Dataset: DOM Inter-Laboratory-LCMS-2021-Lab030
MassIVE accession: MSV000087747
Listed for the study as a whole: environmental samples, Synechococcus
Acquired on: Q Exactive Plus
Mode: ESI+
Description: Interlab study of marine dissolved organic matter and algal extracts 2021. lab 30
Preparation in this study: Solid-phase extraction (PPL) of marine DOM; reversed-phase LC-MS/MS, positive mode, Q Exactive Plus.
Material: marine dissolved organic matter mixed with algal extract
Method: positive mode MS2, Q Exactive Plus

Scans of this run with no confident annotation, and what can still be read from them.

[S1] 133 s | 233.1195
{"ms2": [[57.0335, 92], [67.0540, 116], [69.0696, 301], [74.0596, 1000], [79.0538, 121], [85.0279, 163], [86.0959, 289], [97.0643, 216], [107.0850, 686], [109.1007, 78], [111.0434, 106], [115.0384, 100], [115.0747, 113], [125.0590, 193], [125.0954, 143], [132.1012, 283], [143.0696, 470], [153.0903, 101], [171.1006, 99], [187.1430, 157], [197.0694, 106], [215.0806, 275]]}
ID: Low-mass fragments fit 171.1006 C9H15O3+, 143.0696 C7H11O3+, 125.0954 C8H13O+, 115.0747 C6H11O2+, 115.0384 C5H7O3+, 109.1007 C8H13+, 97.0643 C6H9O+, 85.0279 C4H5O2+, 69.0696 C5H9+, 67.0540 C5H7+, 57.0335 C3H5O+. No confident formula. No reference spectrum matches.

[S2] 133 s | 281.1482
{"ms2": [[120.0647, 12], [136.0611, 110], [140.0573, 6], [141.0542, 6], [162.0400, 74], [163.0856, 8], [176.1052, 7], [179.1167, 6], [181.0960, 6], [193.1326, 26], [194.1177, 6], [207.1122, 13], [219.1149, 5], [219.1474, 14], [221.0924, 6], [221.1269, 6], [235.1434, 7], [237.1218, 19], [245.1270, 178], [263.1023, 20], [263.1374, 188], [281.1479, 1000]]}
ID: Best ion formula, uncertain: C14H21N2O4+. Estimated probability 0.57.
Peaks:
281.1479: C14H21N2O4+ (precursor)
263.1374: C14H19N2O3+ (loss of H2O)
245.1270: C14H17N2O2+ (loss of 2 H2O)
237.1218: C12H17N2O3+ (loss of C2H4O)
219.1474: C13H19N2O+ (loss of CH2O3)
207.1122: C11H15N2O2+ (loss of C3H6O2)
193.1326: C11H17N2O+ (loss of C3H4O3)
163.0856: C9H11N2O+
120.0647: C4H10NO3+

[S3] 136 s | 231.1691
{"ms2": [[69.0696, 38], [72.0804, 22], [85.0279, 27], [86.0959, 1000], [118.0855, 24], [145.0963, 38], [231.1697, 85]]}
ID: Tentatively H-Ile-Val-OH, CCC(C)C(N)C(=O)NC(C(=O)O)C(C)C or a related isomer (C11H22N2O3, [M+H]+). Likely class: Carboxylic acids and derivatives. Estimated probability 0.52.
Peaks:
231.1697: C11H23N2O3+ (precursor)
86.0959: C5H12N+
Ranked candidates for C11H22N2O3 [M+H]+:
H-Ile-Val-OH, CCC(C)C(N)C(=O)NC(C(=O)O)C(C)C (0.52)
Leucylvaline, CC(C)CC(N)C(=O)NC(C(=O)O)C(C)C (0.06)
not listed (0.42)

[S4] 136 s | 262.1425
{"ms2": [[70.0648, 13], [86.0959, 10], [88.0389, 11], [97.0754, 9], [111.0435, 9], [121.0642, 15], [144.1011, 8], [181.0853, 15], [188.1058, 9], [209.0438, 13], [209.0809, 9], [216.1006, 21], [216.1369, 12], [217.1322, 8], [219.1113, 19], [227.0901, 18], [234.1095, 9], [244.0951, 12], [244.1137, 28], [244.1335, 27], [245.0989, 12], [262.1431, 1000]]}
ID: C15H20NO3+; most likely C15H19NO3 as [M+H]+. No structure assigned.

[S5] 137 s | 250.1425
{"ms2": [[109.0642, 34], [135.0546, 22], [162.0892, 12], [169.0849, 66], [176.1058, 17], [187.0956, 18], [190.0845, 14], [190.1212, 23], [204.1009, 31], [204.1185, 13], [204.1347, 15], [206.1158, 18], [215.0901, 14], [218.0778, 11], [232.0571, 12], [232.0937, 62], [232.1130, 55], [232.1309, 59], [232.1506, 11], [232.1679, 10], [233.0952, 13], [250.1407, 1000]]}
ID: Precursor loses H2O to 232.1309, C2H6O to 204.1009, C2H4O2 to 190.1212. Low-mass fragments fit 169.0849 C9H13O3+, 109.0642 C7H9O+. No confident formula. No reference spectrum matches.

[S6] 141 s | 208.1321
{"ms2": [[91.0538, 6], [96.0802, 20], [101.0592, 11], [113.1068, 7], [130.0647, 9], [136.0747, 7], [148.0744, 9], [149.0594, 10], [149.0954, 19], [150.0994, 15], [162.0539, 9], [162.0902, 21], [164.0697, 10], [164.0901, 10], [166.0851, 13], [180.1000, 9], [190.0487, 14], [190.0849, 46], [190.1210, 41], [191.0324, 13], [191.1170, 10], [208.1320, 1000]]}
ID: Composition C12H18NO2+; not identified further. Estimated probability 1.00.
Peaks:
208.1320: C12H18NO2+ (precursor)
190.1210: C12H16NO+ (loss of H2O)
180.1000: C10H14NO2+ (loss of C2H4)
166.0851: C9H12NO2+ (loss of C3H6)
164.0697: C9H10NO2+ (loss of C3H8)
162.0902: C10H12NO+ (loss of C2H6O)
149.0954: C10H13O+ (loss of C2H5NO)
149.0594: C9H9O2+ (loss of C3H9N)
148.0744: C9H10NO+ (loss of C3H8O)
136.0747: C8H10NO+ (loss of C4H8O)
130.0647: C9H8N+ (loss of C3H10O2)
101.0592: C5H9O2+
96.0802: C6H10N+
91.0538: C7H7+

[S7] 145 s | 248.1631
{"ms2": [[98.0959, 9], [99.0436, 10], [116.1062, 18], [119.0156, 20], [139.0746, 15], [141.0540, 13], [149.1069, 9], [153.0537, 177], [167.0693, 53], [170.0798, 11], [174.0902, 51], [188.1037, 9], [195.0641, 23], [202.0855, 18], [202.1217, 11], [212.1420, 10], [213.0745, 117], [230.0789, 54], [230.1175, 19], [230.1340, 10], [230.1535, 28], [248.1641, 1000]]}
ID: Composition C15H22NO2+; not identified further. A better scan would help confirm this.

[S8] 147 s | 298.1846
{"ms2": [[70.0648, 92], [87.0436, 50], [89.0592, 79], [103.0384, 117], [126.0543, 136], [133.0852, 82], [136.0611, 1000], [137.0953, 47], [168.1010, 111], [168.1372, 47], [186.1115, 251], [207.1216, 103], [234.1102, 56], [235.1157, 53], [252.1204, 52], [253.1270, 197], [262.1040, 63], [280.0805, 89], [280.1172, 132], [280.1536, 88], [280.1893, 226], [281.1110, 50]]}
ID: Best ion formula, uncertain: C12H28NO7+. A better scan would help confirm this.

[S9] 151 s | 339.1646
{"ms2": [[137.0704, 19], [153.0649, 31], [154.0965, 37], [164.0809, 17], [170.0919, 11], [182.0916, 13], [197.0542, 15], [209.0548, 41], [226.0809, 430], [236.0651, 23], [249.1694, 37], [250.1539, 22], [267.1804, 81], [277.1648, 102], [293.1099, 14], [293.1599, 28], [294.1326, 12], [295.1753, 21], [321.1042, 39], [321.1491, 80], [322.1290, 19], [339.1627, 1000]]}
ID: Best ion formula, uncertain: C15H23N4O5+. Estimated probability 0.81.
Peaks:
339.1627: C15H23N4O5+ (precursor)
295.1753: C14H23N4O3+ (loss of CO2)
293.1599: C14H21N4O3+ (loss of CH2O2)
277.1648: C14H21N4O2+ (loss of CH2O3)
267.1804: C13H23N4O2+ (loss of C2O3)
250.1539: C13H20N3O2+ (loss of C2H3NO3)
249.1694: C13H21N4O+ (loss of C2H2O4)
236.0651: C10H10N3O4+
226.0809: C9H12N3O4+
209.0548: C9H9N2O4+
154.0965: C7H12N3O+
153.0649: C7H9N2O2+
137.0704: C7H9N2O+

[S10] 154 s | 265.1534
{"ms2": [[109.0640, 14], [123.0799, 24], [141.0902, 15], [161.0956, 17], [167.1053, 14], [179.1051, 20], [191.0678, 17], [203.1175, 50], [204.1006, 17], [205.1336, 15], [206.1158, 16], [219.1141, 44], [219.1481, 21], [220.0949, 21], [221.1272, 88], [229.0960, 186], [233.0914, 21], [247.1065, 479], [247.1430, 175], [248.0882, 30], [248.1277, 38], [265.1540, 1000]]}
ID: Best ion formula, uncertain: C14H21N2O3+. Another ion of the same compound would help confirm this.

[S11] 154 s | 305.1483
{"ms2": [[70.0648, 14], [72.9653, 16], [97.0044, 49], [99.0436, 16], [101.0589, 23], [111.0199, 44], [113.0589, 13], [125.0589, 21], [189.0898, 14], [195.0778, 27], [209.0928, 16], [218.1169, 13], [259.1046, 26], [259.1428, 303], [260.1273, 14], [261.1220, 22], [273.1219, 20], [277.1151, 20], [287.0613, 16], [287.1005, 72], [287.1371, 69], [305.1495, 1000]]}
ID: Best ion formula, uncertain: C16H21N2O4+. Estimated probability 0.68.
Peaks:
305.1495: C16H21N2O4+ (precursor)
287.1371: C16H19N2O3+ (loss of H2O)
273.1219: C15H17N2O3+ (loss of CH4O)
261.1220: C14H17N2O3+ (loss of C2H4O)
260.1273: C15H18NO3+ (loss of CH3NO)
259.1428: C15H19N2O2+ (loss of CH2O2)
218.1169: C13H16NO2+ (loss of C3H5NO2)
189.0898: C12H13O2+
125.0589: C7H9O2+
113.0589: C6H9O2+
101.0589: C5H9O2+
99.0436: C5H7O2+
70.0648: C4H8N+
Ranked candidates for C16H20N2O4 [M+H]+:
O=C1CC2OCC=C3CN4CCC5(C(=O)O)C(N1)C2C3CC45 (0.15)
not listed (0.85)

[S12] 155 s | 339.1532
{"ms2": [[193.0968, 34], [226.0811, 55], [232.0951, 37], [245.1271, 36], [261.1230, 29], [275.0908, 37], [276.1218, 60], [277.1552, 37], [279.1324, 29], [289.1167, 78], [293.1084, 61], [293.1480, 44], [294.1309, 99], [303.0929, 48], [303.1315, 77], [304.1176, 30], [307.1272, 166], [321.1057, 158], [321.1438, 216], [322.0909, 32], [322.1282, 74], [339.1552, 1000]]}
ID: Composition C16H23N2O6+; not identified further.

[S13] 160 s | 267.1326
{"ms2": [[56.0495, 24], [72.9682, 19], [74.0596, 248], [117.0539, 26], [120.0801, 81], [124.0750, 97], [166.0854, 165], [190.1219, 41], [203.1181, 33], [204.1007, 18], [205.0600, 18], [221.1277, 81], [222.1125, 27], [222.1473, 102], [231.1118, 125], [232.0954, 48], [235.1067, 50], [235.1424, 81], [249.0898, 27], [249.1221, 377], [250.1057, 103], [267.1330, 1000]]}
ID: [M+H]+ of C13H18N2O4; probably H-Thr-Phe-OH, CC(O)C(N)C(=O)NC(Cc1ccccc1)C(=O)O or a near isomer. Likely class: Carboxylic acids and derivatives. Estimated probability 0.81.
Peaks:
267.1330: C13H19N2O4+ (precursor)
250.1057: C13H16NO4+ (loss of NH3)
249.1221: C13H17N2O3+ (loss of H2O)
235.1067: C12H15N2O3+ (loss of CH4O)
232.0954: C13H14NO3+ (loss of H2O + NH3)
231.1118: C13H15N2O2+ (loss of 2 H2O)
221.1277: C12H17N2O2+ (loss of CH2O2)
205.0600: C10H9N2O3+ (loss of C3H10O)
204.1007: C12H14NO2+ (loss of CH5NO2)
190.1219: C12H16NO+ (loss of CH3NO3)
166.0854: C9H12NO2+
124.0750: C7H10NO+
120.0801: C8H10N+
117.0539: C5H9O3+
74.0596: C3H8NO+
56.0495: C3H6N+
Ranked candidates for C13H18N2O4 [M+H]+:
H-Thr-Phe-OH, CC(O)C(N)C(=O)NC(Cc1ccccc1)C(=O)O (0.50)
not listed (0.50)

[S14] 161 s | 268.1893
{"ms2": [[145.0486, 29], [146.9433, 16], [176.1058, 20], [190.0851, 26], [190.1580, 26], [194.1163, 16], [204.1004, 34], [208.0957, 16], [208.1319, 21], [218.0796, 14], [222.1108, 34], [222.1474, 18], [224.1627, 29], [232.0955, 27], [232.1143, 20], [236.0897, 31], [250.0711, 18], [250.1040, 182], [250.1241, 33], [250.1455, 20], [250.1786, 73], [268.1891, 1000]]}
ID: Best ion formula, uncertain: C15H26NO3+. This spectrum alone may not be enough to confirm it.

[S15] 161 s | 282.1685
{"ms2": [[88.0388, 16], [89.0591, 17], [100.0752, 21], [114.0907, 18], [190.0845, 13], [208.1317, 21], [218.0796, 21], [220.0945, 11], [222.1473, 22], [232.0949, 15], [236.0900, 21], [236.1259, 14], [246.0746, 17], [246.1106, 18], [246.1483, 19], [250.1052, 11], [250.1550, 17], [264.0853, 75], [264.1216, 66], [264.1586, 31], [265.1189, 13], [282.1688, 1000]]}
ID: Best ion formula, uncertain: C15H24NO4+.

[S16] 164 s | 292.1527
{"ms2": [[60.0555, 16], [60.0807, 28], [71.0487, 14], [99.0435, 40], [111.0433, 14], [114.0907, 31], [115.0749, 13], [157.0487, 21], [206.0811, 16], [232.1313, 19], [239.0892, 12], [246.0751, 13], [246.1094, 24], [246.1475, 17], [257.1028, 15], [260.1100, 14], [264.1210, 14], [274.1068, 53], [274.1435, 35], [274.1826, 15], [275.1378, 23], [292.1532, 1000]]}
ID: Best ion formula, uncertain: C16H22NO4+. Estimated probability 0.87.
Peaks:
292.1532: C16H22NO4+ (precursor)
264.1210: C14H18NO4+ (loss of C2H4)
246.1475: C15H20NO2+ (loss of CH2O2)
232.1313: C14H18NO2+ (loss of C2H4O2)
157.0487: C7H9O4+
115.0749: C6H11O2+
114.0907: C6H12NO+
111.0433: C6H7O2+
99.0435: C5H7O2+
71.0487: C4H7O+
60.0807: C3H10N+

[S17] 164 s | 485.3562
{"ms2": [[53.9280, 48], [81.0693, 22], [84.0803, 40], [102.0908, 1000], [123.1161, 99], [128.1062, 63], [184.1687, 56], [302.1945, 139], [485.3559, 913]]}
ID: Likely CC1(C)CC(OC(=O)CCC(=O)OC2CC(C)(C)N(CCO)C(C)(C)C2)CC(C)(C)N1CCO (C26H48N2O6, [M+H]+). Likely class: Piperidines. Estimated probability 0.71.
Peaks:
485.3559: C26H49N2O6+ (precursor)
302.1945: C15H28NO5+ from *OC(=O)CCC(=O)OC1CC(C)(C)N(CCO)C(C)(C)C1
184.1687: C11H22NO+ from *C1CC(C)(C)N(CCO)C(C)(C)C1
128.1062: C7H14NO+
123.1161: C9H15+
102.0908: C5H12NO+
84.0803: C5H10N+ tetrahydropyridinium (piperidine type)
Ranked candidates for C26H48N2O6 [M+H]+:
CC1(C)CC(OC(=O)CCC(=O)OC2CC(C)(C)N(CCO)C(C)(C)C2)CC(C)(C)N1CCO (0.71)
CCON1C(C)(C)CC(OC(=O)CCC(=O)OC2CC(C)(C)N(OCC)C(C)(C)C2)CC1(C)C (0.04)
not listed (0.25)

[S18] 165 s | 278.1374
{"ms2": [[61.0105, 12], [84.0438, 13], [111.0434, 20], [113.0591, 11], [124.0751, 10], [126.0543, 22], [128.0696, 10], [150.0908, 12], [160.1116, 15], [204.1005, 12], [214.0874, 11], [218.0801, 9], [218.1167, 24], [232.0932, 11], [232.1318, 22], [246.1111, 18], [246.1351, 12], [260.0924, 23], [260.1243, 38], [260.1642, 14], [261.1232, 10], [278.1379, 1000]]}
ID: Best ion formula, uncertain: C15H20NO4+. Estimated probability 0.57.
Peaks:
278.1379: C15H20NO4+ (precursor)
246.1111: C14H16NO3+ (loss of CH4O)
232.1318: C14H18NO2+ (loss of CH2O2)
218.1167: C13H16NO2+ (loss of C2H4O2)
218.0801: C12H12NO3+ (loss of C3H8O)
204.1005: C12H14NO2+ (loss of C3H6O2)
160.1116: C11H14N+
150.0908: C9H12NO+
128.0696: C6H10NO2+
126.0543: C6H8NO2+
124.0751: C7H10NO+
113.0591: C6H9O2+
111.0434: C6H7O2+
84.0438: C4H6NO+

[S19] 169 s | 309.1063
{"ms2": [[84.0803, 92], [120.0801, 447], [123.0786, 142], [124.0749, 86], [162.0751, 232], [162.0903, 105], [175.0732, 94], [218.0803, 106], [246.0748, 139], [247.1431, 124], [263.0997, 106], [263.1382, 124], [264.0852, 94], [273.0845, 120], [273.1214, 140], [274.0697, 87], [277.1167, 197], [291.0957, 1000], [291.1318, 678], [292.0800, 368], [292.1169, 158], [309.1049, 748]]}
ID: Best ion formula, uncertain: C14H17N2O6+. Estimated probability 0.76.
Peaks:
309.1049: C14H17N2O6+ (precursor)
292.0800: C14H14NO6+ (loss of NH3)
291.0957: C14H15N2O5+ (loss of H2O)
274.0697: C14H12NO5+ (loss of H2O + NH3)
273.0845: C14H13N2O4+ (loss of 2 H2O)
264.0852: C13H14NO5+ (loss of CH3NO)
246.0748: C13H12NO4+ (loss of CH5NO2)
218.0803: C12H12NO3+ (loss of C2H5NO3)
162.0903: C10H12NO+
162.0751: C6H12NO4+
124.0749: C7H10NO+
120.0801: C8H10N+
84.0803: C5H10N+

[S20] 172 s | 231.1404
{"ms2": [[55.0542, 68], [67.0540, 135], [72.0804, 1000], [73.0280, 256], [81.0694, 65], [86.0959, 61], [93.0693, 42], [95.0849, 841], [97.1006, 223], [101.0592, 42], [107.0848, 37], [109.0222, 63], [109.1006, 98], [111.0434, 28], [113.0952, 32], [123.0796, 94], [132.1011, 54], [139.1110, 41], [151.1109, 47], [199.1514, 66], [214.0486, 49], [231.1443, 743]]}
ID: Low-mass fragments fit 132.1011 C6H14NO2+, 109.1006 C8H13+, 97.1006 C7H13+, 95.0849 C7H11+, 81.0694 C6H9+, 73.0280 C3H5O2+, 72.0804 C4H10N+, 67.0540 C5H7+, 55.0542 C4H7+. No confident formula. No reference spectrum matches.

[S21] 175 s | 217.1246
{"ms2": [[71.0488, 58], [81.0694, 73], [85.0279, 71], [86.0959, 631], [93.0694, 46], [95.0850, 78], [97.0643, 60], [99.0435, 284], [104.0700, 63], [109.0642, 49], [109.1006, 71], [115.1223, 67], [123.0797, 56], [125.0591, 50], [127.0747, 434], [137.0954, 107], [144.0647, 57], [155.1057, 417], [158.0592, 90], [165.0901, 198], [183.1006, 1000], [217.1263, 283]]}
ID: Low-mass fragments fit 155.1057 C9H15O2+, 127.0747 C7H11O2+, 109.1006 C8H13+, 104.0700 C4H10NO2+, 99.0435 C5H7O2+, 97.0643 C6H9O+, 95.0850 C7H11+, 85.0279 C4H5O2+, 81.0694 C6H9+, 71.0488 C4H7O+. No confident formula. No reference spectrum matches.

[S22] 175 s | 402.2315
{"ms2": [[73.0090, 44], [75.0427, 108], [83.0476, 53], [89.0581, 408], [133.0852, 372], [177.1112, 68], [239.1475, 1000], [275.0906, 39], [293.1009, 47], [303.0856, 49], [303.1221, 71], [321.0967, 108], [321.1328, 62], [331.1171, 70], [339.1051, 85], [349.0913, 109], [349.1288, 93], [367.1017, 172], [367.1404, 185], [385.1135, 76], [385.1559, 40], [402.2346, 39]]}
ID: Best ion formula, uncertain: C16H36NO10+. This spectrum alone may not be enough to confirm it. Estimated probability 0.53.
Peaks:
402.2346: C16H36NO10+ (precursor)
239.1475: C10H23O6+
177.1112: C8H17O4+
133.0852: C6H13O3+
75.0427: C3H7O2+
